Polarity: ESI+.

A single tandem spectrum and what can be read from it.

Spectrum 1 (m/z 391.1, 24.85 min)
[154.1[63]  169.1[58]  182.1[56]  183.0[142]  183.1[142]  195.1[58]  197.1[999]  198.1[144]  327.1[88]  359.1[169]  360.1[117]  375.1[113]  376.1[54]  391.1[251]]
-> Likely Abruquinone B, COC1=C(OC)C(=O)C(C2COc3c(cc(OC)c(OC)c3OC)C2)=CC1=O (C20H22O8, [M+H]+).
